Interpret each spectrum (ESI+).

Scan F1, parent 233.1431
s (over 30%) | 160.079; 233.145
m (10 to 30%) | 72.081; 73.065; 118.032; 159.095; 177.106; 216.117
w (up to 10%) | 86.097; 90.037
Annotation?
Neutral losses: NH3 to 216.117. Formula candidates: C9H21N4OS+ (77% of fragment height). Top candidate: [M+H]+ of C9H20N4OS. If C9H21N4OS+: fragment formulas: 216.117 C9H18N3OS+, 177.106 C7H17N2OS+, 160.079 C7H14NOS+, 159.095 C7H15N2S+, 118.032 C4H8NOS+, 90.037 C3H8NS+, 86.097 C5H12N+, 73.065 C4H9O+, 72.081 C4H10N+. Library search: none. RT = 297 s CE 40.

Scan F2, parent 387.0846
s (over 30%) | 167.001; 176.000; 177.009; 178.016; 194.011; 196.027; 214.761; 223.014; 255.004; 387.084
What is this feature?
No confident formula. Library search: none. RT = 297 s CE 40.

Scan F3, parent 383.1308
s (over 30%) | 252.073 [C9H10N5O4+]; 383.132 [C14H19N6O7+ (precursor)]
m (10 to 30%) | 162.077
w (up to 10%) | 136.062 [C5H6N5+]; 188.057 [C8H6N5O+]; 192.053 [C7H6N5O2+]; 221.121; 234.062; 239.004; 300.966
What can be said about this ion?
Tentative composition C14H19N6O7+. Confidence 0.58. RT = 297 s CE 40.

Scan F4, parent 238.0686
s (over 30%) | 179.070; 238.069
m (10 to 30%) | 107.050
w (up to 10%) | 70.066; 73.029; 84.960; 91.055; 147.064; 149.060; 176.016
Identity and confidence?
Fragments with one fitting formula: 107.050 C7H7O+, 73.029 C3H5O2+, 70.066 C4H8N+. No confident formula. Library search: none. RT = 297 s CE 40.

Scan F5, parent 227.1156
s (over 30%) | 70.066 [C4H8N+]; 84.045 [C4H6NO+]; 116.071; 167.070 [C10H10NNa+•]; 227.116 [C12H16N2NaO+ (precursor)]
m (10 to 30%) | 181.049; 181.098; 198.084; 209.095
w (up to 10%) | 177.055
Identity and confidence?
Likely formula C12H16N2O ([M+Na]+, ion C12H16N2NaO+). This ion alone may not settle the call. Confidence 0.87. The spectrum may be mixed. RT = 298 s CE 40.

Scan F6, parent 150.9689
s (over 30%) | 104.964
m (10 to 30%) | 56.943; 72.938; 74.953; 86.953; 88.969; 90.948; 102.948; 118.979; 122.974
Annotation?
Likely inorganic or metal-containing ion. Confidence 0.80. The spectrum may be mixed. RT = 298 s CE 40.

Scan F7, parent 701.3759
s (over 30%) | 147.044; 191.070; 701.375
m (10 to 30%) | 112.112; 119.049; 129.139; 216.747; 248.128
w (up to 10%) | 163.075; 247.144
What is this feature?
Fragments with one fitting formula: 129.139 C7H17N2+, 112.112 C7H14N+. No confident formula. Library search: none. RT = 298 s CE 40.

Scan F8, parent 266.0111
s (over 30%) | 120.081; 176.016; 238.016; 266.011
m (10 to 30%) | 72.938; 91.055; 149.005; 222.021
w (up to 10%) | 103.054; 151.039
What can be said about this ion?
Neutral losses: CO to 238.016, CO2 to 222.021. Fragments with one fitting formula: 103.054 C8H7+, 91.055 C7H7+. No confident formula. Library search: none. RT = 298 s CE 40.

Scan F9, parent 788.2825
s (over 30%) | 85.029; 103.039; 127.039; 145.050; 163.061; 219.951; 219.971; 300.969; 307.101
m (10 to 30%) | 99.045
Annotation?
Fragments with one fitting formula: 103.039 C4H7O3+, 99.045 C5H7O2+, 85.029 C4H5O2+. No confident formula. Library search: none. RT = 298 s CE 40.

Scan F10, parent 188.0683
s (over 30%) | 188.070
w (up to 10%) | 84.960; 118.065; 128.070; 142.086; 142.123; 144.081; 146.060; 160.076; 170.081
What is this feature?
Ion formula C9H11NNaO2+; adduct and structure open. This ion alone may not settle the call. RT = 298 s CE 40.

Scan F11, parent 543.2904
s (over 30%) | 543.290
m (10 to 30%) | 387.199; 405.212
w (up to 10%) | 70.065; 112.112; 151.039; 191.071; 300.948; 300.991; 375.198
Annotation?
Fragments with one fitting formula: 112.112 C7H14N+, 70.065 C4H8N+. No confident formula. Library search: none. RT = 298 s CE 40.

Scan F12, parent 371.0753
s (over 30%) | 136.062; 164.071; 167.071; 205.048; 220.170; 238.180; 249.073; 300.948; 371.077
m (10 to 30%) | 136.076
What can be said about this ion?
No confident formula. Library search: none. RT = 299 s CE 40.

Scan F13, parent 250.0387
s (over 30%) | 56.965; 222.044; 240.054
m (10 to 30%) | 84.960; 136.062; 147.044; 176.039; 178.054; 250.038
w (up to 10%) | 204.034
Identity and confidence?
Likely calcium adduct ion: CaC10H12NO4+. Confidence 0.60. RT = 299 s CE 40.

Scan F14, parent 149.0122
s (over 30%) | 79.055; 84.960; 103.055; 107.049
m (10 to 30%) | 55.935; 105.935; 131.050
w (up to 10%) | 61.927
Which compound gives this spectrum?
No confident formula. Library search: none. RT = 299 s CE 40.

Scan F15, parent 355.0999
s (over 30%) | 355.099 [C14H20NaO9+ (precursor)]
m (10 to 30%) | 192.039 [C8H9NaO4+•]
w (up to 10%) | 164.071; 177.016 [C7H6NaO4+]; 182.081; 185.042 [C6H10NaO5+]; 193.047 [C8H10NaO4+]; 217.079; 324.080; 325.087
Which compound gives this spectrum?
Tentatively Leonuriside A, COc1cc(O)cc(OC)c1OC1OC(CO)C(O)C(O)C1O or a related isomer (C14H20O9, [M+Na]+). Confidence 0.52. RT = 299 s CE 40.
Ranked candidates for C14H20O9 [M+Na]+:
Leonuriside A, COc1cc(O)cc(OC)c1OC1OC(CO)C(O)C(O)C1O, p=32%
Koaburaside, COc1cc(OC2OC(CO)C(O)C(O)C2O)cc(OC)c1O, p=16%
something else, p=52%

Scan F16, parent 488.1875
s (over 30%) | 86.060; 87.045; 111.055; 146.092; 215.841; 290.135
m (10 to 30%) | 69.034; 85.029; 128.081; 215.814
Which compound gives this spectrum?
Fragments with one fitting formula: 146.092 C5H12N3O2+, 111.055 C5H7N2O+, 87.045 C4H7O2+, 86.060 C4H8NO+, 85.029 C4H5O2+, 69.034 C4H5O+. No confident formula. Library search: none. RT = 299 s CE 40.

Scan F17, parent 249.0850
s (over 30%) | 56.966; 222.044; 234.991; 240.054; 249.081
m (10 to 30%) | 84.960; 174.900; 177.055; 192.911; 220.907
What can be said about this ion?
Ion formula C10H14N2NaO4+; adduct and structure open. This ion alone may not settle the call. The spectrum may be mixed. RT = 299 s CE 40.

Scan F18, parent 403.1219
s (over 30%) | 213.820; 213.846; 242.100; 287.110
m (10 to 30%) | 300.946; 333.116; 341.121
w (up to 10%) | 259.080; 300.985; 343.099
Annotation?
No confident formula. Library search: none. RT = 299 s CE 40.

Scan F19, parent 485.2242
s (over 30%) | 133.029 [C8H5O2+]; 161.023 [C9H5O3+]; 193.050 [C10H9O4+]; 217.218; 485.227 [C21H33N4O9+ (precursor)]
m (10 to 30%) | 70.066 [C4H8N+]; 114.103 [C5H12N3+]; 347.097 [C12H17N3O9+•]
w (up to 10%) | 131.129 [C5H15N4+]; 323.172 [C15H23N4O4+]
Which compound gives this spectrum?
Likely formula C21H32N4O9 ([M+H]+, ion C21H33N4O9+). Confidence 0.82. The spectrum may be mixed. RT = 299 s CE 40.

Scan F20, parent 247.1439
s (over 30%) | 72.081 [C4H10N+]; 84.045 [C4H6NO+]; 100.076 [C5H10NO+]; 118.086 [C5H12NO2+]; 184.097; 247.144 [C14H19N2O2+ (precursor)]
m (10 to 30%) | 130.050; 230.103
w (up to 10%) | 84.960; 116.071 [C5H10NO2+]
Annotation?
Tentative composition C14H19N2O2+. This ion alone may not settle the call. Confidence 0.88. The spectrum may be mixed. RT = 299 s CE 40.

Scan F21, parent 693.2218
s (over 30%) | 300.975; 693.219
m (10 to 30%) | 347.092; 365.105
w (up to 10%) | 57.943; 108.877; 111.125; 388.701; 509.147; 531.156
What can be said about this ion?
Tentative composition C27H42NaO19+. RT = 300 s CE 40.

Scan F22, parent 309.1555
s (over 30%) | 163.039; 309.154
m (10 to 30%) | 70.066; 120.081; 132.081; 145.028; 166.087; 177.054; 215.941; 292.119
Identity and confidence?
Formula candidates: C14H21N4O4+ (73% of fragment height). Top candidate: [M+H]+ of C14H20N4O4. If C14H21N4O4+: fragments: 177.054 C10H9O3+, 166.087 C9H12NO2+, 163.039 C9H7O3+, 145.028 C9H5O2+, 132.081 C9H10N+, 120.081 C8H10N+, 70.066 C4H8N+. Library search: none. The spectrum may be mixed. RT = 300 s CE 40.

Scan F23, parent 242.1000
s (over 30%) | 242.100 [C9H17NNaO5+ (precursor)]
w (up to 10%) | 55.935; 112.037 [C3H7NNaO2+]; 153.052 [C6H10NaO3+ (loss of C3H7NO2)]; 183.912; 196.920; 201.923; 224.090 [C9H15NNaO4+ (loss of H2O)]; 225.161; 227.938
Annotation?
[M+Na]+ of C9H17NO5; probably pantothenic acid, CC(C)(CO)C(O)C(=O)NCCC(=O)O or a near isomer. Confidence 0.71. RT = 300 s CE 40.
Ranked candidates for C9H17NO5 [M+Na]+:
pantothenic acid, CC(C)(CO)C(O)C(=O)NCCC(=O)O, p=49%
something else, p=51%

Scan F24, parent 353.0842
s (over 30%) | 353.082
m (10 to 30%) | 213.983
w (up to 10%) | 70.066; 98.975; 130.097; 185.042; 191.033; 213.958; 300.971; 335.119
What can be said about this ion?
Neutral losses: C6H10O5 to 191.033. Fragments with one fitting formula: 70.066 C4H8N+. No confident formula. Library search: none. RT = 300 s CE 40.

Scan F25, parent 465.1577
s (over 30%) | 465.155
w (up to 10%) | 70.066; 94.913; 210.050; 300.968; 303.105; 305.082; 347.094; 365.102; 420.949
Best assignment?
Neutral losses: C6H10O5 to 303.105. Fragments with one fitting formula: 70.066 C4H8N+. Possible markers: 70.066 (proline immonium). No confident formula. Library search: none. RT = 300 s CE 40.

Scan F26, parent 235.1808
s (over 30%) | 72.081 [C4H10N+]; 86.097 [C5H12N+]; 235.180 [C14H23N2O+ (precursor)]
m (10 to 30%) | 160.076
w (up to 10%) | 56.965; 58.066 [C3H8N+]; 88.076 [C4H10NO+]; 146.060; 147.044; 189.103
Identity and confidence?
Likely formula C14H22N2O ([M+H]+, ion C14H23N2O+). Confidence 0.86. The spectrum may be mixed. RT = 300 s CE 40.

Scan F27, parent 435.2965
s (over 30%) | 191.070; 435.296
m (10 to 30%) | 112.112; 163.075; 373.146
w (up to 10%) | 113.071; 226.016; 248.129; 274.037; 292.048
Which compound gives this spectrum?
Fragments with one fitting formula: 113.071 C5H9N2O+, 112.112 C7H14N+. Formula candidates: C23H39N4O4+ (50% of fragment height). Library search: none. The spectrum may be mixed. RT = 301 s CE 40.

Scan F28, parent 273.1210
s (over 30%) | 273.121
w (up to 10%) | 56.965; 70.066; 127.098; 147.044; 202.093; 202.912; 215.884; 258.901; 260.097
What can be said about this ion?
Tentative composition C13H18N2NaO3+. A better scan would help confirm this. RT = 301 s CE 40.

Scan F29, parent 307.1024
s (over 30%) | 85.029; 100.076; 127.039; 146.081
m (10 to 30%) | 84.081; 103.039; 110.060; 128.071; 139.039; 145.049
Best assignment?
Neutral losses: C6H10O5 to 145.049, C6H12O6 to 127.039. Fragments with one fitting formula: 146.081 C6H12NO3+, 128.071 C6H10NO2+, 127.039 C6H7O3+, 110.060 C6H8NO+, 103.039 C4H7O3+, 100.076 C5H10NO+, 85.029 C4H5O2+, 84.081 C5H10N+. Possible markers: 84.081 (lysine or pipecolate immonium). No confident formula. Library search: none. RT = 301 s CE 40.

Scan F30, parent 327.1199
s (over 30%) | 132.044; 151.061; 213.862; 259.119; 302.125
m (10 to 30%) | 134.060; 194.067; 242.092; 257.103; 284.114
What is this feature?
No confident formula. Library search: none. The spectrum may be mixed. RT = 301 s CE 40.

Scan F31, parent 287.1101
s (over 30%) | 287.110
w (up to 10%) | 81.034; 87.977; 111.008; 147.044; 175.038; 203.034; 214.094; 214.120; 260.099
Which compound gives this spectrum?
Fragments with one fitting formula: 81.034 C5H5O+. No confident formula. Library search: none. RT = 301 s CE 40.

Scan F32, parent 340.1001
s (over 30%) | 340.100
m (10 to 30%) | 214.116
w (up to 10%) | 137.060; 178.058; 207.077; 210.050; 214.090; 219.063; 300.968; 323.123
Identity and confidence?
No confident formula. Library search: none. RT = 301 s CE 40.

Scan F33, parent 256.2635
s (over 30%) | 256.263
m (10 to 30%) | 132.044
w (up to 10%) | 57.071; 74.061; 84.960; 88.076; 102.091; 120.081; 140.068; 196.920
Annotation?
Ion formula C16H34NO+; adduct and structure open. RT = 302 s CE 40.

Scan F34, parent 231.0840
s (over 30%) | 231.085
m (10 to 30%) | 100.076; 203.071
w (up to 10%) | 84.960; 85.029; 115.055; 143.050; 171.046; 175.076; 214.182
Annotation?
Fragments with one fitting formula: 115.055 C9H7+, 100.076 C5H10NO+. No confident formula. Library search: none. RT = 302 s CE 40.

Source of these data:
Organism: Triticum aestivum
Mass spectrometer: Thermo Q Exactive HF-X Orbitrap
Run details: method: positive polarity, C18; extract: 80% methanol; material: grain; strain: Zhengmai 7698; cultivar: ZM7698; chromatography: Reversed phase; Thermo Hypersil GOLD C18 (100 x 2.1mm, 1.9um)
Data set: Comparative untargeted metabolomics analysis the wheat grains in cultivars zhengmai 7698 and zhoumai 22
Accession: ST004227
